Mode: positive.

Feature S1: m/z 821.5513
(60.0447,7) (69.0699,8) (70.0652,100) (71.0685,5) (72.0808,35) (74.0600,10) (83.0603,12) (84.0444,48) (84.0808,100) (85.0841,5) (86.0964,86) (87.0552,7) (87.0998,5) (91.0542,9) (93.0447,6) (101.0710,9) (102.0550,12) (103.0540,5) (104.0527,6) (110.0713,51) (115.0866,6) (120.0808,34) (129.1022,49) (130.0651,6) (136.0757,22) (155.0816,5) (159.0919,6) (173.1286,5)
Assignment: Low-mass fragments fit 173.1286 C8H17N2O2+, 159.0919 C10H11N2+, 136.0757 C8H10NO+, 130.0651 C9H8N+, 129.1022 C6H13N2O+, 120.0808 C8H10N+, 115.0866 C5H11N2O+, 110.0713 C5H8N3+, 103.0540 C8H7+, 102.0550 C4H8NO2+, 101.0710 C4H9N2O+, 93.0447 C5H5N2+, 91.0542 C7H7+, 87.0552 C3H7N2O+, 86.0964 C5H12N+, 84.0808 C5H10N+, 84.0444 C4H6NO+, 83.0603 C4H7N2+, 74.0600 C3H8NO+, 72.0808 C4H10N+, 70.0652 C4H8N+, 69.0699 C5H9+, 60.0447 C2H6NO+. Possible markers: 136.0757 (tyrosine immonium), 120.0808 (phenylalanine immonium), 110.0713 (histidine immonium). No formula scored well. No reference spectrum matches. Elutes at 6.0 min.

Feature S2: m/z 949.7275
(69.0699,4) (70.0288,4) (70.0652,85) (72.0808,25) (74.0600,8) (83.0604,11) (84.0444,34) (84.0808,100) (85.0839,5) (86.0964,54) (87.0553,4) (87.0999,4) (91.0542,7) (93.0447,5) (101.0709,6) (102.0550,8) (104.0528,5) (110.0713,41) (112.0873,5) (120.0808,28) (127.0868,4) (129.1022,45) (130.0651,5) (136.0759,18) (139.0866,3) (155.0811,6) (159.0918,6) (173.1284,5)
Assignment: Low-mass fragments fit 173.1284 C8H17N2O2+, 159.0918 C10H11N2+, 136.0759 C8H10NO+, 129.1022 C6H13N2O+, 120.0808 C8H10N+, 110.0713 C5H8N3+, 102.0550 C4H8NO2+, 101.0709 C4H9N2O+, 91.0542 C7H7+, 86.0964 C5H12N+, 84.0808 C5H10N+, 84.0444 C4H6NO+, 83.0604 C4H7N2+, 74.0600 C3H8NO+, 72.0808 C4H10N+, 70.0652 C4H8N+. Possible markers: 136.0759 (tyrosine immonium), 120.0808 (phenylalanine immonium), 110.0713 (histidine immonium). No formula scored well. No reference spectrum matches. Elutes at 6.1 min.

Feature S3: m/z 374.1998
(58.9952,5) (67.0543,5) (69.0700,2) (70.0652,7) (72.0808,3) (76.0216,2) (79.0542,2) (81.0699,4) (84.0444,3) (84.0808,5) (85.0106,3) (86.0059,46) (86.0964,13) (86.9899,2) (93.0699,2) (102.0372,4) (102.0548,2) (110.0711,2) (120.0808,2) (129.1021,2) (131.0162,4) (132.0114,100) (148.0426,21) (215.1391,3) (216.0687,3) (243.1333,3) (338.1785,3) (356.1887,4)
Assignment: Best ion formula, uncertain: C18H32NO5S+. Elutes at 2.5 min.
Annotated peaks: 356.1887 C18H30NO4S+; 148.0426 C5H10NO2S+; 132.0114 C4H6NO2S+; 131.0162 C5H7O2S+; 102.0372 C4H8NS+; 86.0964 C5H12N+; 86.0059 C3H4NS+; 84.0808 C5H10N+; 70.0652 C4H8N+; 67.0543 C5H7+; 58.9952 C2H3S+

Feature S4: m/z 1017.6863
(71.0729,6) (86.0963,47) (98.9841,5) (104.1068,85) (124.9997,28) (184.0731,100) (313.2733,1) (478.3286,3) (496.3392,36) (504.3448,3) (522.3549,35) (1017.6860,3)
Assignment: Low-mass fragments fit 104.1068 C5H14NO+, 86.0963 C5H12N+. Possible markers: 104.1068 (choline). No formula scored well. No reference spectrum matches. Elutes at 3.2 min.

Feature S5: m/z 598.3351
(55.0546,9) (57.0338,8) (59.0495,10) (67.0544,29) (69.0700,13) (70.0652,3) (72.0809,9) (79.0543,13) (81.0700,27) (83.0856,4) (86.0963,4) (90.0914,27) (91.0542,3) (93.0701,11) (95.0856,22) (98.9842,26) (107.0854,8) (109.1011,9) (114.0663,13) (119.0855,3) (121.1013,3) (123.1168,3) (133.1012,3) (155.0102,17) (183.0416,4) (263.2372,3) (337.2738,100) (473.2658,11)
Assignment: Candidate ion formulas, none certain: C27H53NO11P+ (95% of fragment height); C32H49NNaO8+ (95% of fragment height). If right, neutral C27H52NO11P, [M+H]+. If C27H53NO11P+: fragments: 473.2658 C24H42O7P+, 337.2738 C21H37O3+, 155.0102 C3H8O5P+, 109.1011 C8H13+, 107.0854 C8H11+, 98.9842 H4O4P+, 95.0856 C7H11+, 93.0701 C7H9+, 90.0914 C4H12NO+, 81.0700 C6H9+, 79.0543 C6H7+, 72.0809 C4H10N+, 69.0700 C5H9+, 67.0544 C5H7+, 59.0495 C3H7O+, 57.0338 C3H5O+, 55.0546 C4H7+. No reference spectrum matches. Elutes at 4.0 min.

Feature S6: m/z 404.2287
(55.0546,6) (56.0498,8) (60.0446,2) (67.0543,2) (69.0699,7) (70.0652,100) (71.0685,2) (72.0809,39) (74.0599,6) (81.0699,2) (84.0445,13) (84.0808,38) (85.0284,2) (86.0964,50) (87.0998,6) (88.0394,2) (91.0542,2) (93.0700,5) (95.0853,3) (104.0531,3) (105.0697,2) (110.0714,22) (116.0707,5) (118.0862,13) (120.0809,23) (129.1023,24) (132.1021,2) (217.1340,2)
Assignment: Low-mass fragments fit 129.1023 C6H13N2O+, 120.0809 C8H10N+, 118.0862 C5H12NO2+, 110.0714 C5H8N3+, 93.0700 C7H9+, 86.0964 C5H12N+, 84.0808 C5H10N+, 84.0445 C4H6NO+, 74.0599 C3H8NO+, 72.0809 C4H10N+, 70.0652 C4H8N+, 69.0699 C5H9+, 56.0498 C3H6N+, 55.0546 C4H7+. Possible markers: 120.0809 (phenylalanine immonium), 110.0714 (histidine immonium), 86.0964 (leucine or isoleucine immonium). Candidate ion formulas, none certain: C20H30N5O4+ (95% of fragment height). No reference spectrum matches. Elutes at 2.5 min.

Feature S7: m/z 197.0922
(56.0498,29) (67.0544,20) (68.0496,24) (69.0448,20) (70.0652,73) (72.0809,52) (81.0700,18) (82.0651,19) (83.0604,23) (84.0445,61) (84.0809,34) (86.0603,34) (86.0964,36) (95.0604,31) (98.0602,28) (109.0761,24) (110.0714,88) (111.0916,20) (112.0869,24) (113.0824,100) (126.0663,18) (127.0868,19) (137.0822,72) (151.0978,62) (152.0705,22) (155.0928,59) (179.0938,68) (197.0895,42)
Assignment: Best ion formula, uncertain: C9H13N2O3+. Another ion of the same compound would help confirm this. Elutes at 5.1 min.
Annotated peaks: 152.0705 C8H10NO2+; 127.0868 C6H11N2O+; 111.0916 C6H11N2+; 109.0761 C6H9N2+; 98.0602 C5H8NO+; 95.0604 C5H7N2+; 86.0603 C4H8NO+; 84.0809 C5H10N+; 84.0445 C4H6NO+; 83.0604 C4H7N2+; 82.0651 C5H8N+; 81.0700 C6H9+; 72.0809 C4H10N+; 70.0652 C4H8N+; 69.0448 C3H5N2+; 68.0496 C4H6N+; 67.0544 C5H7+; 56.0498 C3H6N+

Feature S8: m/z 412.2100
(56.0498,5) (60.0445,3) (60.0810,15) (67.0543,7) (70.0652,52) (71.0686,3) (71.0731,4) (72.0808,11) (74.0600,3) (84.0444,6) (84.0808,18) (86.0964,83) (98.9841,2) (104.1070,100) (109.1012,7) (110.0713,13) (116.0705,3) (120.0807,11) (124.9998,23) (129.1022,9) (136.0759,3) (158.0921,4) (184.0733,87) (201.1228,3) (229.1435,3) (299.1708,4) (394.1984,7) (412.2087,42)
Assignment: Best ion formula, uncertain: C17H35NO8P+. Elutes at 2.3 min.
Annotated peaks: 412.2087 C17H35NO8P+ (precursor); 394.1984 C17H33NO7P+; 184.0733 C5H15NO4P+; 124.9998 C2H6O4P+; 120.0807 C8H10N+; 109.1012 C8H13+; 104.1070 C5H14NO+; 86.0964 C5H12N+; 84.0808 C5H10N+; 84.0444 C4H6NO+; 72.0808 C4H10N+; 70.0652 C4H8N+; 67.0543 C5H7+; 60.0810 C3H10N+; 56.0498 C3H6N+

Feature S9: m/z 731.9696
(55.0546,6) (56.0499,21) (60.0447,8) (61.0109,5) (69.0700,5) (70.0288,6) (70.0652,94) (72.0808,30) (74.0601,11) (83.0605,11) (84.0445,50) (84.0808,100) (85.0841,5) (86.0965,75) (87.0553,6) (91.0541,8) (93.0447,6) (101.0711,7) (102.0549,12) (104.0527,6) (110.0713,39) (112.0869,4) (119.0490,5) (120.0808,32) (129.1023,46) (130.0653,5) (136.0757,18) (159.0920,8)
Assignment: Low-mass fragments fit 159.0920 C10H11N2+, 136.0757 C8H10NO+, 130.0653 C9H8N+, 129.1023 C6H13N2O+, 120.0808 C8H10N+, 110.0713 C5H8N3+, 102.0549 C4H8NO2+, 101.0711 C4H9N2O+, 93.0447 C5H5N2+, 91.0541 C7H7+, 87.0553 C3H7N2O+, 86.0965 C5H12N+, 84.0808 C5H10N+, 84.0445 C4H6NO+, 83.0605 C4H7N2+, 74.0601 C3H8NO+, 72.0808 C4H10N+, 70.0652 C4H8N+, 70.0288 C3H4NO+, 69.0700 C5H9+, 60.0447 C2H6NO+, 56.0499 C3H6N+, 55.0546 C4H7+. Possible markers: 136.0757 (tyrosine immonium), 120.0808 (phenylalanine immonium), 110.0713 (histidine immonium). No formula scored well. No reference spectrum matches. Elutes at 6.1 min.

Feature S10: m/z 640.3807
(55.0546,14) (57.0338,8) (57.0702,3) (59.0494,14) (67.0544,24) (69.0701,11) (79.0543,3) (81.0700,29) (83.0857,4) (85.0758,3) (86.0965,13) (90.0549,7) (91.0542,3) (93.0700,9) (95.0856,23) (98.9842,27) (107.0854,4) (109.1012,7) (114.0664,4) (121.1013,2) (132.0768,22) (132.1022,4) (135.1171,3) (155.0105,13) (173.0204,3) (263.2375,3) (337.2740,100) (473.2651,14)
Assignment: Low-mass fragments fit 109.1012 C8H13+, 95.0856 C7H11+, 93.0700 C7H9+, 90.0549 C3H8NO2+, 86.0965 C5H12N+, 81.0700 C6H9+, 69.0701 C5H9+, 67.0544 C5H7+, 59.0494 C3H7O+, 57.0338 C3H5O+, 55.0546 C4H7+. No formula scored well. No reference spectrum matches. Elutes at 4.1 min.

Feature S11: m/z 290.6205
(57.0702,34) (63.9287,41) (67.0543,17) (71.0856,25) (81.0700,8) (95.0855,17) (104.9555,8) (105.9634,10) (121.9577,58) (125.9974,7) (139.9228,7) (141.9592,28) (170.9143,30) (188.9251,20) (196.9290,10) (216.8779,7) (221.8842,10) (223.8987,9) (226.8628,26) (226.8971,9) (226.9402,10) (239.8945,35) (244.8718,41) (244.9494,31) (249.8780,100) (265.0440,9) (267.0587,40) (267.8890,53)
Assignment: Likely inorganic or metal-containing ion. Elutes at 5.9 min.

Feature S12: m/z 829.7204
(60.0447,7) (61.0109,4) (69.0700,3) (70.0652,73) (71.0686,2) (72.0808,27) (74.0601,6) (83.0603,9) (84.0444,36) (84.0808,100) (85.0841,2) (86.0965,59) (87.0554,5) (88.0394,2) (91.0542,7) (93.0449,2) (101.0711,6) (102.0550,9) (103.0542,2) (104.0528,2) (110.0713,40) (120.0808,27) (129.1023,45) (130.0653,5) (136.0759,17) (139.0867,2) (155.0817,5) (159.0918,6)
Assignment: Low-mass fragments fit 159.0918 C10H11N2+, 155.0817 C7H11N2O2+, 136.0759 C8H10NO+, 129.1023 C6H13N2O+, 120.0808 C8H10N+, 110.0713 C5H8N3+, 102.0550 C4H8NO2+, 101.0711 C4H9N2O+, 91.0542 C7H7+, 87.0554 C3H7N2O+, 86.0965 C5H12N+, 84.0808 C5H10N+, 84.0444 C4H6NO+, 83.0603 C4H7N2+, 74.0601 C3H8NO+, 72.0808 C4H10N+, 70.0652 C4H8N+, 60.0447 C2H6NO+. Possible markers: 136.0759 (tyrosine immonium), 120.0808 (phenylalanine immonium), 110.0713 (histidine immonium). No formula scored well. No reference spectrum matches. Elutes at 6.2 min.

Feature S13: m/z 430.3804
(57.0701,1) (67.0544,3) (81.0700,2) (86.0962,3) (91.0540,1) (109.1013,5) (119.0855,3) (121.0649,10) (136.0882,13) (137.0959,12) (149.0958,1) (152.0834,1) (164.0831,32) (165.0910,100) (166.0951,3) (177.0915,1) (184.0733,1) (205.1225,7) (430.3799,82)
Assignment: Low-mass fragments fit 137.0959 C9H13O+, 121.0649 C8H9O+, 109.1013 C8H13+. Candidate ion formulas, none certain: C25H53NO2P+ (94% of fragment height). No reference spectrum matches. Elutes at 3.7 min.

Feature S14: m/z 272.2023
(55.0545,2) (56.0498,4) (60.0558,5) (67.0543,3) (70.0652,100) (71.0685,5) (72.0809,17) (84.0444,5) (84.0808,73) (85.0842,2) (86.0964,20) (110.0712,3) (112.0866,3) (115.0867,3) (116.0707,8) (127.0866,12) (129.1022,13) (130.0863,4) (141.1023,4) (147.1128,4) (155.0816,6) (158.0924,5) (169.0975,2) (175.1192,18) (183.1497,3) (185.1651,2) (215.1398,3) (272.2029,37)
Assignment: Low-mass fragments fit 86.0964 C5H12N+, 84.0808 C5H10N+, 84.0444 C4H6NO+, 72.0809 C4H10N+, 70.0652 C4H8N+. Possible markers: 86.0964 (leucine or isoleucine immonium), 84.0808 (lysine or pipecolate immonium), 70.0652 (proline immonium). No formula scored well. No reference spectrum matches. Elutes at 0.7 min.

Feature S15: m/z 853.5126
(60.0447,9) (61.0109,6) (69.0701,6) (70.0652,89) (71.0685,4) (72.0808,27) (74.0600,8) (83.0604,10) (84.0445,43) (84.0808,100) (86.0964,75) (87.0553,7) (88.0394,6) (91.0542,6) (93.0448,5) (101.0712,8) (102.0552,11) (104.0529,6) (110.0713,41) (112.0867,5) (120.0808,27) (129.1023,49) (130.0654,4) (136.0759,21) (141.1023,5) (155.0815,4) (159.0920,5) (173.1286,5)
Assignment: Low-mass fragments fit 173.1286 C8H17N2O2+, 136.0759 C8H10NO+, 129.1023 C6H13N2O+, 120.0808 C8H10N+, 110.0713 C5H8N3+, 102.0552 C4H8NO2+, 101.0712 C4H9N2O+, 91.0542 C7H7+, 88.0394 C3H6NO2+, 87.0553 C3H7N2O+, 86.0964 C5H12N+, 84.0808 C5H10N+, 84.0445 C4H6NO+, 83.0604 C4H7N2+, 74.0600 C3H8NO+, 72.0808 C4H10N+, 70.0652 C4H8N+, 69.0701 C5H9+, 60.0447 C2H6NO+. Possible markers: 136.0759 (tyrosine immonium), 120.0808 (phenylalanine immonium), 110.0713 (histidine immonium). No formula scored well. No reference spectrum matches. Elutes at 6.2 min.

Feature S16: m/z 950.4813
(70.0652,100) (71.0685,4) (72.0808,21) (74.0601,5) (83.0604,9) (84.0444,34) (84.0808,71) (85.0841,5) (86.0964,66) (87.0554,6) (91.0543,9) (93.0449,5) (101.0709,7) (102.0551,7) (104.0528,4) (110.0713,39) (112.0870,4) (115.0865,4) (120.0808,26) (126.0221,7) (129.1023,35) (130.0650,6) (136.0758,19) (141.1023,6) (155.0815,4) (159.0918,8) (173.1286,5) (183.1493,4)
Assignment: Low-mass fragments fit 159.0918 C10H11N2+, 141.1023 C7H13N2O+, 136.0758 C8H10NO+, 130.0650 C9H8N+, 129.1023 C6H13N2O+, 120.0808 C8H10N+, 110.0713 C5H8N3+, 102.0551 C4H8NO2+, 101.0709 C4H9N2O+, 91.0543 C7H7+, 87.0554 C3H7N2O+, 86.0964 C5H12N+, 84.0808 C5H10N+, 84.0444 C4H6NO+, 83.0604 C4H7N2+, 74.0601 C3H8NO+, 72.0808 C4H10N+, 70.0652 C4H8N+. Possible markers: 136.0758 (tyrosine immonium), 120.0808 (phenylalanine immonium), 110.0713 (histidine immonium). No formula scored well. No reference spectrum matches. Elutes at 2.6 min.

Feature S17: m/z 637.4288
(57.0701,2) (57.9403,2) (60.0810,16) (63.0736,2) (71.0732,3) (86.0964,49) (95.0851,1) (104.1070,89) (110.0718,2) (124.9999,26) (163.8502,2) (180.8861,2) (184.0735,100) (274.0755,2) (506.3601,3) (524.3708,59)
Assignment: Low-mass fragments fit 104.1070 C5H14NO+, 86.0964 C5H12N+, 60.0810 C3H10N+. Possible markers: 104.1070 (choline). No formula scored well. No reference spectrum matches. Elutes at 3.1 min.

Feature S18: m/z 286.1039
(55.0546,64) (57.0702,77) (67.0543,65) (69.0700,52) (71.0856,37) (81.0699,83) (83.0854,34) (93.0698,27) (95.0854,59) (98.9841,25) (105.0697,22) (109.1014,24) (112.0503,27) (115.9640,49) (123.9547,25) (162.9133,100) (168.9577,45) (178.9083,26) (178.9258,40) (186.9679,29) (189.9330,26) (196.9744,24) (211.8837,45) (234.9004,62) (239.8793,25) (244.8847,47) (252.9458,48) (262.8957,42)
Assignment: Low-mass fragments fit 112.0503 C4H6N3O+, 109.1014 C8H13+, 105.0697 C8H9+, 95.0854 C7H11+, 93.0698 C7H9+, 83.0854 C6H11+, 81.0699 C6H9+, 71.0856 C5H11+, 69.0700 C5H9+, 67.0543 C5H7+, 57.0702 C4H9+, 55.0546 C4H7+. No formula scored well. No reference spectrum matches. Elutes at 5.9 min.

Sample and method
Sample origin: Mus musculus
Mass spectrometer: Q Exactive
Sample metadata: material: small intestine tissue; time: 12 days post infection; method: C8 reverse phase, positive mode, Q Exactive ddMS2; setting: jejunum; health: Chagas disease; distance from anus: 35 cm; treatment: Trypanosoma cruzi infection
Dataset: Mice GIMap Small-Intestine Positive
Accession: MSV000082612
